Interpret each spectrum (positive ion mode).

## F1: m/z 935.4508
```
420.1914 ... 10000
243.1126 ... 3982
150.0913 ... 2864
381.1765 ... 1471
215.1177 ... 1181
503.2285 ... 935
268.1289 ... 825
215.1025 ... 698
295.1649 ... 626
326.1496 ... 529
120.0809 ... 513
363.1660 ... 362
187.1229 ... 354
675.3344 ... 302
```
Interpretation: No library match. No confident formula. Low-mass fragments fit 150.0913 C9H12NO+, 120.0809 C8H10N+. RT 520 s.

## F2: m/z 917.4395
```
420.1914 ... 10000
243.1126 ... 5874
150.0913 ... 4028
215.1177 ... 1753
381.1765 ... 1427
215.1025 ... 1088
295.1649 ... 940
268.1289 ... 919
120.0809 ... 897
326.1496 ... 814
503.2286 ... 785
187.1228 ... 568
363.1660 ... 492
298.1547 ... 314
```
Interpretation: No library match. No confident formula. Low-mass fragments fit 150.0913 C9H12NO+, 120.0809 C8H10N+. RT 516 s.

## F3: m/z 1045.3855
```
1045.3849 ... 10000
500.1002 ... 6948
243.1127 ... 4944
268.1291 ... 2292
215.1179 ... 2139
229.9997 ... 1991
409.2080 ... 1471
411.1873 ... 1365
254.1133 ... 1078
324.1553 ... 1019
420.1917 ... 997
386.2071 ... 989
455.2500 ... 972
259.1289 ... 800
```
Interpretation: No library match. No confident formula. RT 544 s.

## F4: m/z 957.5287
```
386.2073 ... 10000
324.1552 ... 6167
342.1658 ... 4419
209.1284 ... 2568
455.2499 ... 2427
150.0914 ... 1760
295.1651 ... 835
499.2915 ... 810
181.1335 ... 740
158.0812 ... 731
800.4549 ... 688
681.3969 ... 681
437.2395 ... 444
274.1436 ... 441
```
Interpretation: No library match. No confident formula. Low-mass fragments fit 158.0812 C7H12NO3+, 150.0914 C9H12NO+. RT 547 s.

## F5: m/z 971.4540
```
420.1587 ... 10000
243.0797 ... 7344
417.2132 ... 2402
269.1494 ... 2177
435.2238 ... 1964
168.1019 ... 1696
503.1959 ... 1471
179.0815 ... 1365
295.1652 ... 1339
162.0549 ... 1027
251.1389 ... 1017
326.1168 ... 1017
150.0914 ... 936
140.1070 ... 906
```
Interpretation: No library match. No confident formula. Low-mass fragments fit 168.1019 C9H14NO2+, 150.0914 C9H12NO+, 140.1070 C8H14NO+. RT 504 s.

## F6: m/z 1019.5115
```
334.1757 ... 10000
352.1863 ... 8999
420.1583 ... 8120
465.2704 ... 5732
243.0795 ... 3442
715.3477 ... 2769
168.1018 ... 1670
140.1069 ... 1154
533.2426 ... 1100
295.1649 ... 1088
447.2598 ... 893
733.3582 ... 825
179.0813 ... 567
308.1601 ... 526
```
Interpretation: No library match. No confident formula. Low-mass fragments fit 140.1069 C8H14NO+. RT 523 s.

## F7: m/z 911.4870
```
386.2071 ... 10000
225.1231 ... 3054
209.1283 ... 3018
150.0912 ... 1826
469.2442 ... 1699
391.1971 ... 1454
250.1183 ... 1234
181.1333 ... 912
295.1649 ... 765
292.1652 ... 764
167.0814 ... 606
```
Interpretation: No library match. No confident formula. Low-mass fragments fit 167.0814 C8H11N2O2+, 150.0912 C9H12NO+. RT 593 s.

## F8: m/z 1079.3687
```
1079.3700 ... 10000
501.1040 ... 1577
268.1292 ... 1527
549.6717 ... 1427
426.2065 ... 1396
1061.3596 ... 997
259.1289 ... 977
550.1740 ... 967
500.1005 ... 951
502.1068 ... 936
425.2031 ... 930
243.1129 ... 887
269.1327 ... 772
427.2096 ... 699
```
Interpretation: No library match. No confident formula. Mass differences fit H2O to 1061.3596. RT 557 s.

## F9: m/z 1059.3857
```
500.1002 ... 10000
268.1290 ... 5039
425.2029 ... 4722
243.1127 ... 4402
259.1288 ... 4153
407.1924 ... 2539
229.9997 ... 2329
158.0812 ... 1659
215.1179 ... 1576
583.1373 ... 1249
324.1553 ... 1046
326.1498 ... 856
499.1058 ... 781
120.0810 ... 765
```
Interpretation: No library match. No confident formula. Low-mass fragments fit 158.0812 C7H12NO3+, 120.0810 C8H10N+. RT 562 s.

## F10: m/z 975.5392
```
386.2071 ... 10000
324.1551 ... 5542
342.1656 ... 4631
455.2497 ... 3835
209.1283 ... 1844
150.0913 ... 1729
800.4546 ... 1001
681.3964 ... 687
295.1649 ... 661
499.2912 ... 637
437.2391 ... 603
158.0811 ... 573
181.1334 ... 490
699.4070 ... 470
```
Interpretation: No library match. No confident formula. Low-mass fragments fit 158.0811 C7H12NO3+, 150.0913 C9H12NO+. RT 545 s.

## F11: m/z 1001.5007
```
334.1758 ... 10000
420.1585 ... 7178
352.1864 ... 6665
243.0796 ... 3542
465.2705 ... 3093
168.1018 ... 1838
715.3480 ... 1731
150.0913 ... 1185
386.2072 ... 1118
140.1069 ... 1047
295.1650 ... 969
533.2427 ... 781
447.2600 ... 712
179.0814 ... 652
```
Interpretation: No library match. No confident formula. Low-mass fragments fit 150.0913 C9H12NO+, 140.1069 C8H14NO+. RT 528 s.

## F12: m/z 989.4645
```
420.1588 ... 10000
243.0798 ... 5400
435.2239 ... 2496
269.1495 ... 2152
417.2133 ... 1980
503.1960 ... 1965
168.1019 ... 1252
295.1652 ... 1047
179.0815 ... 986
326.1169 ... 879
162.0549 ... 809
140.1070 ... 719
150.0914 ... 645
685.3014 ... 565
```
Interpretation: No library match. No confident formula. Low-mass fragments fit 168.1019 C9H14NO2+, 150.0914 C9H12NO+, 140.1070 C8H14NO+. RT 508 s.

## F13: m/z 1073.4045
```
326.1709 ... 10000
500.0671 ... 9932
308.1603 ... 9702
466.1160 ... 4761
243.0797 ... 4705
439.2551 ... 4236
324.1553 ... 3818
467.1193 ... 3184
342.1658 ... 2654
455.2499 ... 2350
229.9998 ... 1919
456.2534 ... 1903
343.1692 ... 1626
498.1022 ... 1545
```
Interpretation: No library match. No confident formula. RT 545 s.

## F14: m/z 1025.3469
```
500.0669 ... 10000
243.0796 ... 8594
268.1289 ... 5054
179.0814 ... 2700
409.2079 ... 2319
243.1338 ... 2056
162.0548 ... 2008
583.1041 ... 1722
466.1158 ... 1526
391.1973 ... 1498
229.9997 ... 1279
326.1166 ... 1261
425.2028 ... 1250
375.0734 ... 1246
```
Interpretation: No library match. No confident formula. RT 518 s.

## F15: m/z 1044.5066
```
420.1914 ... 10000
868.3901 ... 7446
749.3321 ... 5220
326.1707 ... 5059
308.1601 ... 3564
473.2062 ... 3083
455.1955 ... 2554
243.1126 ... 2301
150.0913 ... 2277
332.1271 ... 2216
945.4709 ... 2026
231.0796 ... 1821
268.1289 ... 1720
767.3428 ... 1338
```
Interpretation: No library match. No confident formula. Low-mass fragments fit 150.0913 C9H12NO+. RT 531 s.

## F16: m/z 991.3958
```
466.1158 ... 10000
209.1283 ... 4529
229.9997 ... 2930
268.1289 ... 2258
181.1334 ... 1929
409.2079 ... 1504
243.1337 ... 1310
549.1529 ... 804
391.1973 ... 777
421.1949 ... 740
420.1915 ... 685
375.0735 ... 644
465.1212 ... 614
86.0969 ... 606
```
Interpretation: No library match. No confident formula. Low-mass fragments fit 86.0969 C5H12N+. RT 617 s.

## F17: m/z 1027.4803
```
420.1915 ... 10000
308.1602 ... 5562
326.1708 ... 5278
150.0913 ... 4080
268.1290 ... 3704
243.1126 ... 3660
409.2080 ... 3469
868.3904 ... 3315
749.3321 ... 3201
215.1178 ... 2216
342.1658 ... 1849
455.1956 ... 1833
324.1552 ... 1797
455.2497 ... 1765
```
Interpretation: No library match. No confident formula. Low-mass fragments fit 150.0913 C9H12NO+. RT 535 s.

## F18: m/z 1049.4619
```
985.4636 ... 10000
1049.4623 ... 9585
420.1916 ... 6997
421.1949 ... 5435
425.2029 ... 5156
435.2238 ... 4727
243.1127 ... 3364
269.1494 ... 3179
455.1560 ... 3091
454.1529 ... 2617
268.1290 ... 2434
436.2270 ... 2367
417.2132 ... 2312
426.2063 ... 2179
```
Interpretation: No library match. No confident formula. RT 532 s.

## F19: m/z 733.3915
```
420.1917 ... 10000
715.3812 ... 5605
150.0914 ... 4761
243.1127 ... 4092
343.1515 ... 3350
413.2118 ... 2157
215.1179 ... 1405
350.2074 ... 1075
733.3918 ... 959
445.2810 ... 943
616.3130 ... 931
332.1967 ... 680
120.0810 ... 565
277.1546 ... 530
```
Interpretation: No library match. No confident formula. Mass differences fit H2O to 715.3812. Low-mass fragments fit 150.0914 C9H12NO+, 120.0810 C8H10N+. RT 504 s.

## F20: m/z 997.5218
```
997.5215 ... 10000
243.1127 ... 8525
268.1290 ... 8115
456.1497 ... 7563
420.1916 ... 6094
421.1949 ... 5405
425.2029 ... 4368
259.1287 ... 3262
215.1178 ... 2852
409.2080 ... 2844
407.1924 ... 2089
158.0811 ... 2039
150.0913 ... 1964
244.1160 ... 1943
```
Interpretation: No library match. No confident formula. Low-mass fragments fit 158.0811 C7H12NO3+, 150.0913 C9H12NO+. RT 549 s.

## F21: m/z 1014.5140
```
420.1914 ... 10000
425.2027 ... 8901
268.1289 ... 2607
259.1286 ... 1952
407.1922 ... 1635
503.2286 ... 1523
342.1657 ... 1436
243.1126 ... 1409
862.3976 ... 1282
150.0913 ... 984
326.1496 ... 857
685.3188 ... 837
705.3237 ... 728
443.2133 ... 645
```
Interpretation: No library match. No confident formula. Low-mass fragments fit 150.0913 C9H12NO+. RT 488 s.

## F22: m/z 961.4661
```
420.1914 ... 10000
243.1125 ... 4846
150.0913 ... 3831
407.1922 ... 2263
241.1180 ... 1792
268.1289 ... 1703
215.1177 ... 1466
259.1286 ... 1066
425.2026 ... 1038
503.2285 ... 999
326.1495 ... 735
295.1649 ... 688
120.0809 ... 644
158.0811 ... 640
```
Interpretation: Tentative composition C48H65N8O13+. (p = 0.50). RT 524 s.
Peaks:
420.1914: C24H26N3O4+
326.1495: C18H20N3O3+
295.1649: C15H23N2O4+
268.1289: C12H18N3O4+
259.1286: C11H19N2O5+
243.1125: C14H15N2O2+
241.1180: C11H17N2O4+
215.1177: C13H15N2O+
158.0811: C7H12NO3+
150.0913: C9H12NO+
120.0809: C8H10N+

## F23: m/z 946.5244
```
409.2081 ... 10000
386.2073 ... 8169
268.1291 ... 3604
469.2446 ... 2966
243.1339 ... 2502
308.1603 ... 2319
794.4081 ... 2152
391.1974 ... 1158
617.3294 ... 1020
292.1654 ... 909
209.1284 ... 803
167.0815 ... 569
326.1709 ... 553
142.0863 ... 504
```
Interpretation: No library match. No confident formula. Low-mass fragments fit 167.0815 C8H11N2O2+, 142.0863 C7H12NO2+. RT 554 s.

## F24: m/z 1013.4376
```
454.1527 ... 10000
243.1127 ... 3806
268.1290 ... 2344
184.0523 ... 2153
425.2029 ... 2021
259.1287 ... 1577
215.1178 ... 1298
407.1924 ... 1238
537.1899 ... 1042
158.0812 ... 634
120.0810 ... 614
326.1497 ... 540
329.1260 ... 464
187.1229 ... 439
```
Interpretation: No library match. No confident formula. Low-mass fragments fit 158.0812 C7H12NO3+, 120.0810 C8H10N+. RT 546 s.

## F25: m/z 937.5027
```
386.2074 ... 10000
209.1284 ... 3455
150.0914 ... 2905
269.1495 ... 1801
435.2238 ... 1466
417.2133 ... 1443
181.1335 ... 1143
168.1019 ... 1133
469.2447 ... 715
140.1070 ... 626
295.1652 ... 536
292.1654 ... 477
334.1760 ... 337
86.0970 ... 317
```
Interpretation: Tentative composition C47H69N8O12+. (p = 0.66). RT 601 s.
Peaks:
386.2074: C21H28N3O4+
295.1652: C15H23N2O4+
292.1654: C15H22N3O3+
269.1495: C13H21N2O4+
209.1284: C11H17N2O2+
181.1335: C10H17N2O+
168.1019: C9H14NO2+
150.0914: C9H12NO+
140.1070: C8H14NO+

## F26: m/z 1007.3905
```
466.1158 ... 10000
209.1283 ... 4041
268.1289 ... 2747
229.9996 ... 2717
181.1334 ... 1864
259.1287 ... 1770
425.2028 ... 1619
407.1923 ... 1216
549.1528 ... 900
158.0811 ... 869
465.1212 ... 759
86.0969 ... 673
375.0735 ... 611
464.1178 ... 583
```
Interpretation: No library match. No confident formula. Low-mass fragments fit 158.0811 C7H12NO3+, 86.0969 C5H12N+. RT 542 s.

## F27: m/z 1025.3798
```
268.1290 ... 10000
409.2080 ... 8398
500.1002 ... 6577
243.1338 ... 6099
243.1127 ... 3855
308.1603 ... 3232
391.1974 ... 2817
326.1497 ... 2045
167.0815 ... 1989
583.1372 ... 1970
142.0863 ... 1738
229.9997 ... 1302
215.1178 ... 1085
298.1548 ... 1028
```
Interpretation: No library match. No confident formula. Low-mass fragments fit 167.0815 C8H11N2O2+, 142.0863 C7H12NO2+. RT 621 s.

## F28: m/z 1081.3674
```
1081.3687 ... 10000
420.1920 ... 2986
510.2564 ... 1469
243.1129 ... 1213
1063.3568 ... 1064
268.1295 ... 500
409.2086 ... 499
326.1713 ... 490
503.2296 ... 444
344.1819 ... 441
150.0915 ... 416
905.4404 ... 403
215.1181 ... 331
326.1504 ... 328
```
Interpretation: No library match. No confident formula. Mass differences fit H2O to 1063.3568. Low-mass fragments fit 150.0915 C9H12NO+. RT 556 s.

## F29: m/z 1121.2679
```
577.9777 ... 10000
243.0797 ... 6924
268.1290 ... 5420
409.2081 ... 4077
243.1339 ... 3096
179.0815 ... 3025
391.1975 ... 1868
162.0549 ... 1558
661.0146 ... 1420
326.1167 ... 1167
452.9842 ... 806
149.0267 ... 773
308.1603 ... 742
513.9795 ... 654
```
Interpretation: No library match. No confident formula. RT 540 s.

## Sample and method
Organism or sample type: Cyanobacteria
Acquired on: Q Exactive
Preparation in this study: Crude extract, SPE fractions and purified compound analysed by UHR-MS/MS on a Q Exactive at 140k resolution.
Sample: method: Q Exactive, 140k resolution
Title: MS/MS screening of Rivulariapeptolide Extracts
